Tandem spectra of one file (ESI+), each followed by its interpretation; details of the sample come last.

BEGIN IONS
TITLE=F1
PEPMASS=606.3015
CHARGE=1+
606.296 100 precursor
571.430 1
548.218 6 C26H40KNO7P+ (C4H10 lost)
547.224 30 C27H41KO7P+ (C3H9N lost)
392.280 4 C23H38NO4+
385.272 2
162.956 6 C2H5KO4P+
115.075 4 C6H11O2+
104.106 5 C5H14NO+
86.096 14 C5H12N+
END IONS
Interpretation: Tentatively the lipid LPC 22:6 (C30H50NO7P, [M+K]+). Another ion of the same compound would help confirm this. RT = 3.3 min

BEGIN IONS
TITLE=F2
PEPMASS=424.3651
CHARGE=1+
408.339 10
407.337 100 C22H47O6+ (NH3 lost)
257.248 9
239.148 43 C10H23O6+
221.135 14
213.220 5 C14H29O+
146.079 5
133.085 45
89.060 41
71.086 15 C5H11+
END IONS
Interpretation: [M+NH4]+ of C22H46O6; probably Laureth-5, CCCCCCCCCCCCOCCOCCOCCOCCOCCO or a near isomer. RT = 3.6 min.
Chance of each structure for C22H46O6 [M+NH4]+: 0.75 Laureth-5, CCCCCCCCCCCCOCCOCCOCCOCCOCCO | 0.25 none of these

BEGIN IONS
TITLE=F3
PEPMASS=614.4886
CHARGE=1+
614.480 11 precursor
597.451 22
415.253 12 C18H39O10+
412.243 8
309.192 9 C14H29O7+
271.316 6
249.071 6
223.061 6
177.109 12
133.088 41
131.071 7 C6H11O3+
105.068 9
89.060 100 C4H9O2+
85.102 14 C6H13+
73.028 8 C3H5O2+
71.085 22 C5H11+
71.070 7
69.072 7
END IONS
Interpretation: Tentative composition C31H68NO10+. RT = 3.4 min

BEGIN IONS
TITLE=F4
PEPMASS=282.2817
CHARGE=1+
282.280 100 precursor
265.275 6
265.196 13
264.266 16
252.945 3
252.267 54 C17H34N+ (CH2O lost)
209.076 4
205.124 7
171.107 4
143.081 5
129.073 15
125.095 16 C8H13O+
114.962 3
110.097 14 C7H12N+
107.084 17
97.063 9
95.084 13
70.065 14 C4H8N+
END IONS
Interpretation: Composition C18H36NO+; not identified further. A better scan would help confirm this. RT = 3.4 min

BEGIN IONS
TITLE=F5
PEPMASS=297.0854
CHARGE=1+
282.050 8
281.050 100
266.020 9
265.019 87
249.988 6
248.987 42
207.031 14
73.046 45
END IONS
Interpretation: Likely siloxane background ion. RT = 3.5 min

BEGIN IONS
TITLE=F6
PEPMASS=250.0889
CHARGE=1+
233.082 6
232.076 100 C16H10NO+ (H2O lost)
223.976 9
205.084 9
204.082 32
196.964 4
177.071 6
157.032 6
151.050 7
105.033 12 C7H5O+
END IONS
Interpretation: C16H12NO2+; most likely C16H11NO2 as [M+H]+. No structure assigned. A better scan would help confirm this. RT = 3.6 min

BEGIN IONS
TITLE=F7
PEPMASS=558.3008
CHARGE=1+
558.295 100 precursor
541.421 4
500.224 5
499.282 4
499.222 23 C23H41KO7P+ (C3H9N lost)
372.229 7
357.065 4
356.065 6
346.337 6
345.322 6
195.139 3
184.075 5 C12H10NO+
137.981 6
104.107 52 C5H14NO+
91.075 8 C4H11O2+
90.063 9
89.058 6
60.055 3
END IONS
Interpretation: Likely the lipid LPC 18:2 (C26H50NO7P, [M+K]+). A better scan would help confirm this. RT = 3.4 min

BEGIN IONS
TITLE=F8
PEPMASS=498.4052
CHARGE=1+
498.399 34 precursor
482.375 28
481.374 100 C25H53O8+ (NH3 lost)
328.201 7
327.202 28 C14H31O8+
313.274 7
303.301 8
287.258 5
283.176 7 C12H27O7+
239.146 7
221.141 10
177.111 14 C8H17O4+
155.007 12
133.085 36 C6H13O3+
89.061 44
85.102 7 C6H13+
71.086 12 C5H11+
END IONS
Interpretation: Tentatively CCCCCCCCCCCOCCOCCOCCOCCOCCOCCOCCO or a related isomer (C25H52O8, [M+NH4]+). Likely class: Organooxygen compounds. RT = 3.3 min.
Chance of each structure for C25H52O8 [M+NH4]+: 0.51 CCCCCCCCCCCOCCOCCOCCOCCOCCOCCOCCO | 0.49 none of these

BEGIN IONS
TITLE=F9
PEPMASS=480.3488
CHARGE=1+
480.344 16 precursor
339.291 28
207.034 5
184.074 27 C5H15NO4P+
169.105 6
125.002 5
105.110 13
104.107 100 C5H14NO+
97.064 5 C6H9O+
95.085 6 C7H11+
86.097 11 C5H12N+
62.059 5 C2H8NO+
END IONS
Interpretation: C24H51NO6P+; most likely C24H50NO6P as [M+H]+. No structure assigned. RT = 3.6 min

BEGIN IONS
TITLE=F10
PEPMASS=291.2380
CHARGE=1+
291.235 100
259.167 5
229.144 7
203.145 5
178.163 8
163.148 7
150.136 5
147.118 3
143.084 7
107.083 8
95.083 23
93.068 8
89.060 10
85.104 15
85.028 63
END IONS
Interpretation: By mass alone: 89.060 C4H9O2+, 85.028 C4H5O2+. Often a marker: 89.060 (polyethylene glycol unit); isomers are possible. RT = 3.3 min

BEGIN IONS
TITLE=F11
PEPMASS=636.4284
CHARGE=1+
636.423 100 precursor
551.370 3 C28H56O8P+ (C4H7NO lost)
184.072 32 C5H15NO4P+
86.094 1
END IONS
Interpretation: C32H63NO9P+; most likely C32H62NO9P as [M+H]+. No structure assigned. RT = 3.7 min

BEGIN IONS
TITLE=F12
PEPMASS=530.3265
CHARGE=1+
530.320 100 precursor
472.248 3
471.249 40 C22H41NaO7P+ (C3H9N lost)
446.149 3
359.298 3
325.268 3
298.065 4
146.980 4
133.085 5
121.096 3
104.106 57 C5H14NO+
91.053 8 C7H7+
89.057 3
85.101 3 C6H13+
71.086 8 C5H11+
END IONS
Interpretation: Likely the lipid LPC 17:1 (C25H50NO7P, [M+Na]+). RT = 3.5 min

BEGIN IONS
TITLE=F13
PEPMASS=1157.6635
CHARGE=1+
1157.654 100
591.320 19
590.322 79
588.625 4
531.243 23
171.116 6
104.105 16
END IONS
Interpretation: Tentative composition C60H100N2NaO14P2+. Another ion of the same compound would help confirm this. Some main peaks are unassigned, so the spectrum may be mixed. RT = 3.3 min

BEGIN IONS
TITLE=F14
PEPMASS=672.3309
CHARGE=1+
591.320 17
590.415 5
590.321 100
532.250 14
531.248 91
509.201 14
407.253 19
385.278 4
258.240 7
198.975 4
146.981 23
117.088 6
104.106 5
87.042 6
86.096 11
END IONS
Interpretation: By mass alone: 104.106 C5H14NO+, 86.096 C5H12N+. RT = 3.3 min

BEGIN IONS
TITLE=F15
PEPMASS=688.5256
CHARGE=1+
688.523 17 precursor
671.494 7 C34H71O12+ (NH3 lost)
569.325 7
299.257 8 C18H35O3+
267.180 9 C12H27O6+
265.167 9
257.241 11
195.118 7 C15H15+
177.114 9
169.194 8
133.086 36 C6H13O3+
131.069 24 C6H11O3+
117.087 13
109.100 14
89.059 100 C4H9O2+
87.044 10 C4H7O2+
85.100 7 C6H13+
71.086 9 C5H11+
END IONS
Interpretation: C34H74NO12+; most likely C34H70O12 as [M+NH4]+. No structure assigned. Likely class: Organooxygen compounds. RT = 3.4 min.
Chance of each structure for C34H70O12 [M+NH4]+: 0.20 CCCCCCCCCCCCOCCOCCOCCOCCOCCOCCOCCOCCOCCOCCOCCO | 0.80 none of these

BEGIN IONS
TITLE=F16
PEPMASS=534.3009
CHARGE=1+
534.295 100 precursor
476.224 4
475.278 5
475.224 22 C21H41KO7P+ (C3H9N lost)
263.241 4
184.071 4
137.092 5
105.105 6
104.107 75 C5H14NO+
END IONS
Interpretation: Tentatively the lipid LPC 16:0 (C24H50NO7P, [M+K]+). A better scan would help confirm this. RT = 3.6 min

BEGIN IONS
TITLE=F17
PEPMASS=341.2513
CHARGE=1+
341.248 100 precursor
309.224 14
291.212 29 C22H27+ (CH6O2 lost)
267.171 19
235.148 14
221.132 17
199.147 16 C15H19+
169.102 11 C13H13+
159.117 16 C12H15+
147.116 17 C11H15+
133.103 9
131.086 21 C10H11+
129.068 11
119.084 11
117.069 20 C9H9+
91.055 22 C7H7+
83.084 13
69.032 14 C4H5O+
END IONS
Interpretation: Tentative composition C23H33O2+. RT = 3.4 min

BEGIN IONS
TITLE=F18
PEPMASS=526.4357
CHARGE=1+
526.431 43 precursor
510.409 10
509.404 32 C27H57O8+ (NH3 lost)
474.754 12
342.306 7
341.305 22
328.205 25
327.201 100 C14H31O8+
283.169 13
161.133 6 C12H17+
159.139 8 C9H19O2+
133.086 40
125.097 7
117.091 9 C6H13O2+
106.047 9
104.104 21
89.061 22
64.978 7
END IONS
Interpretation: Tentative composition C27H60NO8+. Likely class: Organooxygen compounds. RT = 3.6 min.
Chance of each structure for C27H56O8 [M+NH4]+: 0.07 CCCCCCCCCCCCCOCCOCCOCCOCCOCCOCCOCCO | 0.04 CC(C)CCCCCCCCCCOCCOCCOCCOCCOCCOCCOCCO | 0.89 none of these

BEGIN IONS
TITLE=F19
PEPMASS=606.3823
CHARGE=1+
606.379 100 precursor
531.402 4
519.326 2
184.073 44 C5H15NO4P+
133.082 4
73.063 4
END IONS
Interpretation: C30H57NO9P+; most likely C30H56NO9P as [M+H]+. No structure assigned. RT = 3.7 min

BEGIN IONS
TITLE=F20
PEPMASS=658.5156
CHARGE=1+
658.509 100 precursor
641.484 27 C33H69O11+ (NH3 lost)
590.321 4
494.133 3
459.281 9 C20H43O11+
457.311 4
416.272 4
397.237 3
315.288 7 C19H39O3+
309.378 3
265.166 3 C15H23NO3+•
177.111 12 C8H17O4+
135.098 9
133.084 15
113.131 5
89.060 13 C4H9O2+
73.066 6
71.086 4 C5H11+
END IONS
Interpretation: C33H72NO11+; most likely C33H68O11 as [M+NH4]+. No structure assigned. RT = 3.3 min.
Chance of each structure for C33H68O11 [M+NH4]+: 0.15 C13-Alcohol-10-ethoxylate, CCCCCCCCCCCCCOCCOCCOCCOCCOCCOCCOCCOCCOCCOCCO | 0.85 none of these

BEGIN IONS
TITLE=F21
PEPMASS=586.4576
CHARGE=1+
586.451 100 precursor
570.432 5
569.428 53 C29H61O10+ (NH3 lost)
525.394 13
437.341 5
415.250 11
411.256 7
372.284 9
371.233 9
327.200 12 C14H31O8+
287.251 7
243.234 9
221.139 7 C10H21O5+
177.111 18 C8H17O4+
133.083 8
97.102 7 C7H13+
89.059 38 C4H9O2+
61.027 5
END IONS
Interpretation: Tentative composition C29H64NO10+. RT = 3.3 min

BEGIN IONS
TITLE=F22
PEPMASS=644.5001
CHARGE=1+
585.276 11
567.264 7
542.312 5
459.284 22
371.228 17 C16H35O9+
301.270 6
283.173 4 C12H27O7+
257.249 16 C16H33O2+
184.070 8
177.112 22 C8H17O4+
133.085 51 C6H13O3+
97.098 10
89.060 100 C4H9O2+
85.102 29 C6H13+
81.070 6 C6H9+
73.063 6
71.084 6
61.027 8 C2H5O2+
END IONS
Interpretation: Tentatively CCCCCCCCCCCCOCCOCCOCCOCCOCCOCCOCCOCCOCCOCCO or a related isomer (C32H66O11, [M+NH4]+). RT = 3.4 min.
Chance of each structure for C32H66O11 [M+NH4]+: 0.62 CCCCCCCCCCCCOCCOCCOCCOCCOCCOCCOCCOCCOCCOCCO | 0.03 CC(C)CC(C)CC(CC(C)C)OCCOCCOCCOCCOCCOCCOCCOCCOCCOCCO | 0.35 none of these

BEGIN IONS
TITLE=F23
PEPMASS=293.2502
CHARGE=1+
293.247 21 precursor
237.111 28
233.221 26
221.119 18
173.131 16
166.126 21
161.130 18
151.147 16 C11H19+
149.128 19
137.132 21 C10H17+
125.096 37 C8H13O+
123.116 53 C9H15+
121.101 20 C9H13+
109.101 44 C8H13+
95.085 100 C7H11+
85.064 21 C5H9O+
81.070 70 C6H9+
67.054 69 C5H7+
END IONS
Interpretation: Tentatively the lipid FA 18:3 methyl ester (C19H32O2, [M+H]+). RT = 3.5 min

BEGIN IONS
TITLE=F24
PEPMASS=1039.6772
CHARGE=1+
1039.669 100 precursor
569.342 2
551.371 7
545.343 2
544.339 52
531.317 3
519.323 8
518.320 57
485.257 3
459.248 5
104.106 25 C5H14NO+
71.073 3
END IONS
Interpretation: Likely the lipid LPC 18:2 (C26H50NO7P, [2M+H]+). Another ion of the same compound would help confirm this. RT = 3.6 min

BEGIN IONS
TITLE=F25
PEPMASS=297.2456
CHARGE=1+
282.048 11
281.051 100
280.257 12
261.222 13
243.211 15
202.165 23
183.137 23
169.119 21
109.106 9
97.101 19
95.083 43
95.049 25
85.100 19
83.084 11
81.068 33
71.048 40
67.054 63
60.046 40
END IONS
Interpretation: C18H33O3+; most likely C18H32O3 as [M+H]+. No structure assigned. Some main peaks are unassigned, so the spectrum may be mixed. RT = 3.4 min

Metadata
Instrument: 6560 Q-TOF LC/MS
Study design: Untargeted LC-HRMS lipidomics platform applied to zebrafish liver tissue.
Run details: run type: pooled QC
Title: Lipidomics of zebrafish liver tissues
MassIVE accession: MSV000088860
